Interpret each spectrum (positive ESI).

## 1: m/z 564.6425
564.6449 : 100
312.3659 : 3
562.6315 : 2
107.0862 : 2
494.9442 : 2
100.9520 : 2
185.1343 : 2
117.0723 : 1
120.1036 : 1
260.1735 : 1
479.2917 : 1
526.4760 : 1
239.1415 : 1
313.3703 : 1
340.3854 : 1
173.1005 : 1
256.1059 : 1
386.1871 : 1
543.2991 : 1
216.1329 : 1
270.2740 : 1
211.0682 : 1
Ion formula probably C39H82N+. It comes off at 7.5 min.

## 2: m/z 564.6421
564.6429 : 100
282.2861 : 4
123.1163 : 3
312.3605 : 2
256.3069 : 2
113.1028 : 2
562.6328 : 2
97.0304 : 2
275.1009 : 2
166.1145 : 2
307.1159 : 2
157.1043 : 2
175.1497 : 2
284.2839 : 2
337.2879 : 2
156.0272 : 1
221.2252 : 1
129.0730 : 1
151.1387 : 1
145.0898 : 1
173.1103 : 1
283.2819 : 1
Ion formula probably C39H82N+. A better scan would help confirm this. It comes off at 7.6 min.

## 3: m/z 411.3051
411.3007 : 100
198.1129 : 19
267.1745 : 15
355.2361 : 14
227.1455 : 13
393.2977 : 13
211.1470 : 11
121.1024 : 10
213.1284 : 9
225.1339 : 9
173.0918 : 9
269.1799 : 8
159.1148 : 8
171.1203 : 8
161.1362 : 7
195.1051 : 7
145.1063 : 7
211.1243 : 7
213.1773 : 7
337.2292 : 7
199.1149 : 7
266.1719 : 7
Neutral losses: H2O to 393.2977. By mass alone: 173.0918 C7H13N2O3+, 121.1024 C9H13+. It comes off at 7.6 min.

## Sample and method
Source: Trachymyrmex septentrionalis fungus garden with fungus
Acquired on: maXis
Material: fungus garden
Method: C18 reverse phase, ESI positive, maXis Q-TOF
Extract: dichloromethane-methanol 2:1
Strain: JKS1884
Study: 3D Trachymyrmex septentrionalis fungus garden colonized with JKS1884 - deconstruction
